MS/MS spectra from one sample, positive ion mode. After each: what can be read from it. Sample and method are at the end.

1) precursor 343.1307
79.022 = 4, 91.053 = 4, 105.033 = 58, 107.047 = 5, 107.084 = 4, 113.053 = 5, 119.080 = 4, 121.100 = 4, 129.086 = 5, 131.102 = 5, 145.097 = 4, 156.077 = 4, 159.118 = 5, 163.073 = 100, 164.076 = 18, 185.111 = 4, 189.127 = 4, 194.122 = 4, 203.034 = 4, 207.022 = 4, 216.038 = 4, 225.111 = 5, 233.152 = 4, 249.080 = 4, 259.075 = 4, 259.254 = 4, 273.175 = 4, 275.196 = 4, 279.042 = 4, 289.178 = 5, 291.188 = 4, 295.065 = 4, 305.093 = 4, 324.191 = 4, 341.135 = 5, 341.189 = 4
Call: Best ion formula, uncertain: C13H24N2NaO5S+. The call may need more than this one scan. Eluted at 4.3 min.
Peak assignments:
- m/z 79.022 C2H7OS+
- m/z 105.033 C7H5O+
- m/z 159.118 C9H19S+ (loss of C4H5N2NaO5)
- m/z 249.080 C10H17O5S+ (loss of C3H7N2Na)

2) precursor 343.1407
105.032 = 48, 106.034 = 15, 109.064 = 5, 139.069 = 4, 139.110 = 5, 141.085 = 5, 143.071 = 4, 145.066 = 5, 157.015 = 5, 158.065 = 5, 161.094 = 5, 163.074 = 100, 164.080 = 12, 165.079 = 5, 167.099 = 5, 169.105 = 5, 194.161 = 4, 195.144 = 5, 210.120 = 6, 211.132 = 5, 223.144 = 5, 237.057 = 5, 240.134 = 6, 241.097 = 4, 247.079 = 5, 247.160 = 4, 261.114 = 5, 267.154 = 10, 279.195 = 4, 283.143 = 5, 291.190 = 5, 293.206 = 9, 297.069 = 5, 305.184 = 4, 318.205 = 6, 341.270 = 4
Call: Best ion formula, uncertain: C16H23O8+. Another ion of the same compound would help confirm this. Eluted at 4.3 min.
Peak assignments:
- m/z 105.032 C7H5O+
- m/z 109.064 C7H9O+
- m/z 139.110 C9H15O+
- m/z 143.071 C7H11O3+
- m/z 161.094 C11H13O+ (loss of C5H10O7)
- m/z 163.074 C10H11O2+ (loss of C6H12O6)
- m/z 211.132 C12H19O3+ (loss of C4H4O5)
- m/z 237.057 C8H13O8+ (loss of C8H10)
- m/z 247.079 C10H15O7+ (loss of C6H8O)

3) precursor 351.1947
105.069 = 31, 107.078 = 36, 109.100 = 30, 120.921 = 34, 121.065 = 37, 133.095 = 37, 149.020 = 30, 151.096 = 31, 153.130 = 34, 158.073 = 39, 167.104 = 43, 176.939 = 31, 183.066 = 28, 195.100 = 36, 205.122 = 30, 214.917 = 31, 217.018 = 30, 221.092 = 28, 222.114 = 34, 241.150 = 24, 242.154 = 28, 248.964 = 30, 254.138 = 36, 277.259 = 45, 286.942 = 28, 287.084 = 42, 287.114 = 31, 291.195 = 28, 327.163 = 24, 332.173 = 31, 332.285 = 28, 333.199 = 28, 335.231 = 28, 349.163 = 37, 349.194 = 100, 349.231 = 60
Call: Best ion formula, uncertain: C21H28NaO3+. Another ion of the same compound would help confirm this. Eluted at 4.4 min.

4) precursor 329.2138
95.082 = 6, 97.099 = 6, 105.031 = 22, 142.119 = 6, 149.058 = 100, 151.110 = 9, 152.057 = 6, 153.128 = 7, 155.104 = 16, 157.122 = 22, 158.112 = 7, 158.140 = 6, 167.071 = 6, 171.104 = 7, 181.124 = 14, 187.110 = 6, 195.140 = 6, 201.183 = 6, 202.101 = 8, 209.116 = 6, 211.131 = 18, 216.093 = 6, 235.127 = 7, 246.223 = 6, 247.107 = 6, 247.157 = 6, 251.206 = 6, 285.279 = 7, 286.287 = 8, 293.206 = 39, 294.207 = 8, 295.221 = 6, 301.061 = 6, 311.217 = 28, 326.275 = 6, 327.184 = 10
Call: Best ion formula, uncertain: C21H29O3+. A better scan would help confirm this. Eluted at 4.4 min.
Peak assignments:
- m/z 97.099 C7H13+
- m/z 105.031 C7H5O+
- m/z 149.058 C9H9O2+ (loss of C12H20O)
- m/z 151.110 C10H15O+ (loss of C11H14O2)
- m/z 153.128 C10H17O+ (loss of C11H12O2)
- m/z 155.104 C9H15O2+ (loss of C12H14O)
- m/z 157.122 C9H17O2+ (loss of C12H12O)
- m/z 167.071 C9H11O3+ (loss of C12H18)
- m/z 187.110 C13H15O+ (loss of C8H14O2)
- m/z 209.116 C12H17O3+ (loss of C9H12)
- m/z 211.131 C12H19O3+ (loss of C9H10)

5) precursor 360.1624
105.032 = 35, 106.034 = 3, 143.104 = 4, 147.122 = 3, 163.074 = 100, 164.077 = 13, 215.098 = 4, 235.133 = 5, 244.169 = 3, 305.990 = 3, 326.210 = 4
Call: Likely formula C16H22O8 ([M+NH4]+, ion C16H26NO8+). A better scan would help confirm this. Eluted at 4.4 min.
Peak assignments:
- m/z 105.032 C7H5O+
- m/z 163.074 C10H11O2+ (loss of C6H15NO6)
- m/z 235.133 C14H19O3+ (loss of C2H7NO5)

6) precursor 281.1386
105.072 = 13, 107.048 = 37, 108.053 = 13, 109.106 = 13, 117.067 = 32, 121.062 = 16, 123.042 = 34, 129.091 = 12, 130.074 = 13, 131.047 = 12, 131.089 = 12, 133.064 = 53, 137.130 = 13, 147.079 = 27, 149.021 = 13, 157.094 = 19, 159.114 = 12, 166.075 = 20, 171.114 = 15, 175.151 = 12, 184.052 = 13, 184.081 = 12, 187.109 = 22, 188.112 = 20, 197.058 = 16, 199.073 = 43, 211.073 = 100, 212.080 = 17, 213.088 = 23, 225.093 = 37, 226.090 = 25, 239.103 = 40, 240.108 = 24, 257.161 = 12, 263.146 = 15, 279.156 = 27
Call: Best ion formula, uncertain: C15H21O5+. Eluted at 4.5 min.
Peak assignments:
- m/z 107.048 C7H7O+ (loss of C8H14O4)
- m/z 121.062 C8H9O+ (loss of C7H12O4)
- m/z 123.042 C7H7O2+ (loss of C8H14O3)
- m/z 129.091 C7H13O2+ (loss of C8H8O3)
- m/z 131.047 C9H7O+ (loss of C6H14O4)
- m/z 133.064 C9H9O+ (loss of C6H12O4)
- m/z 147.079 C10H11O+ (loss of C5H10O4)
- m/z 149.021 C8H5O3+ (loss of C7H16O2)
- m/z 159.114 C12H15+ (loss of C3H6O5)
- m/z 171.114 C13H15+ (loss of C2H6O5)
- m/z 187.109 C13H15O+ (loss of C2H6O4)
- m/z 197.058 C13H9O2+ (loss of C2H12O3)
- m/z 199.073 C13H11O2+ (loss of C2H10O3)
- m/z 211.073 C14H11O2+ (loss of CH10O3)
- m/z 213.088 C14H13O2+ (loss of CH8O3)

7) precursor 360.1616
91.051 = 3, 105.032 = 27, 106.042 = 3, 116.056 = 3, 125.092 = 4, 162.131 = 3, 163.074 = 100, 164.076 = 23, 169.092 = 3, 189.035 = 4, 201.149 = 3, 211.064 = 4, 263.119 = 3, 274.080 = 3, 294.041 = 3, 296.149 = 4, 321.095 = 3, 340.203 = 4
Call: Best ion formula, uncertain: C16H26NO8+. A better scan would help confirm this. Eluted at 4.9 min.
Peak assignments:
- m/z 105.032 C7H5O+
- m/z 163.074 C10H11O2+ (loss of C6H15NO6)

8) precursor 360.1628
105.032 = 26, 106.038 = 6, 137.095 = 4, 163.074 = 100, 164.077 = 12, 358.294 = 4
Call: Likely formula C16H22O8 ([M+NH4]+, ion C16H26NO8+). A better scan would help confirm this. Eluted at 5.3 min.
Peak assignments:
- m/z 105.032 C7H5O+
- m/z 137.095 C9H13O+
- m/z 163.074 C10H11O2+ (loss of C6H15NO6)

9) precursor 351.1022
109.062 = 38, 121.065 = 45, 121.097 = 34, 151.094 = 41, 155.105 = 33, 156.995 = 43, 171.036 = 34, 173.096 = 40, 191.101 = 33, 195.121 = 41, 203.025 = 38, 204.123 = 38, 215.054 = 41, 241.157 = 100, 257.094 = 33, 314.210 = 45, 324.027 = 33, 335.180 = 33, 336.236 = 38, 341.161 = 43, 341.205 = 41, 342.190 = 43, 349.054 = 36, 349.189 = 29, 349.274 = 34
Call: Best ion formula, uncertain: C16H16N4NaO4+. Another ion of the same compound would help confirm this. Eluted at 5.7 min.

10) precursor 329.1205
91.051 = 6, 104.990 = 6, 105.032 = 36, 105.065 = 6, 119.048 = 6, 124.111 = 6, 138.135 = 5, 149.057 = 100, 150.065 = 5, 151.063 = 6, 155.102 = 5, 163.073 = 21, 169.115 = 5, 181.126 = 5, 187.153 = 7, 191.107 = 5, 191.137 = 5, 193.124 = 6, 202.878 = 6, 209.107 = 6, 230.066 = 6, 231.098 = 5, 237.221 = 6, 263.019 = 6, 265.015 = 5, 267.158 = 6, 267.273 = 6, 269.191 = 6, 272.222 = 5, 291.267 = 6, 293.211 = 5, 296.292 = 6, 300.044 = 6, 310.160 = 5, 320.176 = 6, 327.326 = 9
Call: Likely formula C16H16N4O4 ([M+H]+, ion C16H17N4O4+). A better scan would help confirm this. Eluted at 5.7 min.
Peak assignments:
- m/z 91.051 C2H7N2O2+
- m/z 105.032 C7H5O+
- m/z 105.065 C3H9N2O2+
- m/z 119.048 C8H7O+
- m/z 150.065 C7H8N3O+ (loss of C9H9NO3)
- m/z 163.073 C10H11O2+ (loss of C6H6N4O2)
- m/z 191.107 C12H15O2+ (loss of C4H2N4O2)
- m/z 209.107 C14H13N2+ (loss of C2H4N2O4)
- m/z 231.098 C14H15O3+ (loss of C2H2N4O)

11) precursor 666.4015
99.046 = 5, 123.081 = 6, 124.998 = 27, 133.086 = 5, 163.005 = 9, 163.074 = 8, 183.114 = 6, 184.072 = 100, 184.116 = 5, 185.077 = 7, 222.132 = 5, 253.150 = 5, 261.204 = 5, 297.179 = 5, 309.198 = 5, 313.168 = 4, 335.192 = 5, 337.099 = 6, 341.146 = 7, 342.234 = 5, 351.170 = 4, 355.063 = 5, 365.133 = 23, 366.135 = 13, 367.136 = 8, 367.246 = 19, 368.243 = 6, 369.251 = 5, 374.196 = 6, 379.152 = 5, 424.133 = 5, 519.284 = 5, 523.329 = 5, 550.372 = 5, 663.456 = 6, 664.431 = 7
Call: A weak lead: PC 24:2;O3, C32H60NO11P, [M+H]+. Eluted at 6.4 min.
Peak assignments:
- m/z 123.081 C8H11O+
- m/z 124.998 C2H6O4P+
- m/z 133.086 C6H13O3+
- m/z 163.074 C10H11O2+
- m/z 184.072 C5H15NO4P+
- m/z 222.132 C9H20NO5+
- m/z 261.204 C14H29O4+
- m/z 297.179 C13H30O5P+
- m/z 367.136 C11H28O11P+
- m/z 367.246 C21H35O5+
- m/z 368.243 C20H34NO5+
- m/z 379.152 C16H28O8P+
- m/z 424.133 C16H27NO10P+
- m/z 523.329 C29H47O8+ (loss of C3H14NO3P)
- m/z 550.372 C31H52NO7+ (loss of CH9O4P)

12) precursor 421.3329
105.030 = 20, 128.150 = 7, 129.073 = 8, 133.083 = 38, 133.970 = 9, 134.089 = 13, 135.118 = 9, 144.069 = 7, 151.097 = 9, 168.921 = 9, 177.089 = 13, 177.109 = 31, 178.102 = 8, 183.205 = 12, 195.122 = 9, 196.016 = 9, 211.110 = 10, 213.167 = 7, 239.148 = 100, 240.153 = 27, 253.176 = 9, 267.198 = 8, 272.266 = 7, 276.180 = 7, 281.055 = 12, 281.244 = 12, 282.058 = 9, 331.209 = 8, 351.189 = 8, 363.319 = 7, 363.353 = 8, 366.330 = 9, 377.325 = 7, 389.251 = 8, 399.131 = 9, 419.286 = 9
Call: Best ion formula, uncertain: C26H45O4+. A better scan would help confirm this. Much of the strong signal is not assigned to this ion. Eluted at 6.9 min.

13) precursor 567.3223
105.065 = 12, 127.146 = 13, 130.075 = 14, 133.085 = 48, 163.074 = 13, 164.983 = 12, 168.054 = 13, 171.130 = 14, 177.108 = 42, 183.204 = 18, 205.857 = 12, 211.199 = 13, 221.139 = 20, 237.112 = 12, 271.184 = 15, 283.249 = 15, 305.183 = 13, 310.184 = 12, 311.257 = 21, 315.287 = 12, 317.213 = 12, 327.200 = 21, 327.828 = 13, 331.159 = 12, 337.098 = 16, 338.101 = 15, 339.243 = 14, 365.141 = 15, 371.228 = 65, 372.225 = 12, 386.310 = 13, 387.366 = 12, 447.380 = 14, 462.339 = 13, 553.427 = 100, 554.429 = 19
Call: Best ion formula, uncertain: C25H52NaO10S+. A better scan would help confirm this. Eluted at 6.9 min.
Candidates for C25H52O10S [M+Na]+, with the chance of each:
- CCCCCCCCCCCCCOCCOCCOCCOCCOCCOCCOS(=O)(=O)O (0.34)
- none of these (0.66)
Peak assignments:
- m/z 127.146 C9H19+
- m/z 133.085 C6H13O3+
- m/z 163.074 C10H11O2+
- m/z 221.139 C10H21O5+
- m/z 271.184 C13H28NaO4+
- m/z 315.287 C19H39O3+
- m/z 317.213 C17H33O3S+
- m/z 327.200 C14H31O8+
- m/z 331.159 C12H27O10+
- m/z 365.141 C13H26NaO10+
- m/z 371.228 C16H35O9+ (loss of C9H17NaOS)

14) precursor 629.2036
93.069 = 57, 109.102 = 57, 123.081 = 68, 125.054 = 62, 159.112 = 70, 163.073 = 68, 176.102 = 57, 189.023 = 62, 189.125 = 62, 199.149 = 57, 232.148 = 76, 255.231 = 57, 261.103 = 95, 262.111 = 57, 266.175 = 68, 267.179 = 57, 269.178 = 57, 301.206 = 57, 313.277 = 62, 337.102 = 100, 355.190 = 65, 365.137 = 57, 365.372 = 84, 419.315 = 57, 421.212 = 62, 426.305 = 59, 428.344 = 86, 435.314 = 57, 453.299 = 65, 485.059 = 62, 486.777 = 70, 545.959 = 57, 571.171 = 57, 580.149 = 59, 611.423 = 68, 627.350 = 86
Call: Best ion formula, uncertain: C26H38NaO16+. Another ion of the same compound would help confirm this. Eluted at 6.9 min.

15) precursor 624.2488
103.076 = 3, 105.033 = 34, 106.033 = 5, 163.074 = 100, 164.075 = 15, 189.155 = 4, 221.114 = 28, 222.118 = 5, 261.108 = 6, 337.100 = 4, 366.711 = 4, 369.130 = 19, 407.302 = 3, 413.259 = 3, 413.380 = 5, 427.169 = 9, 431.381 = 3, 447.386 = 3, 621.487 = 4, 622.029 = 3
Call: Best ion formula, uncertain: C26H42NO16+. A better scan would help confirm this. Eluted at 7.0 min.
Peak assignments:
- m/z 105.033 C7H5O+
- m/z 163.074 C10H11O2+
- m/z 221.114 C13H17O3+
- m/z 261.108 C15H17O4+
- m/z 427.169 C24H27O7+ (loss of C2H15NO9)

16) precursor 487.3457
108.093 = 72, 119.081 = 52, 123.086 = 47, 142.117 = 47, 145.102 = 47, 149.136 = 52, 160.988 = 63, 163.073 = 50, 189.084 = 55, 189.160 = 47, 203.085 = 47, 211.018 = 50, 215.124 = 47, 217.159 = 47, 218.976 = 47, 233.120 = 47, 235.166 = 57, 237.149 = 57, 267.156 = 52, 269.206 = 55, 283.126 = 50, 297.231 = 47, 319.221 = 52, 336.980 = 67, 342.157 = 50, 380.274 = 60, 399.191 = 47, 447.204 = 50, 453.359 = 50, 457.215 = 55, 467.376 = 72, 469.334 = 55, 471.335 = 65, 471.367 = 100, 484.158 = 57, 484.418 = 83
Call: Best ion formula, uncertain: C30H47O5+. A better scan would help confirm this. Eluted at 7.0 min.

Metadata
Sample origin: Homo sapiens
Mass spectrometer: maXis
This injection: material: skin swab
Study: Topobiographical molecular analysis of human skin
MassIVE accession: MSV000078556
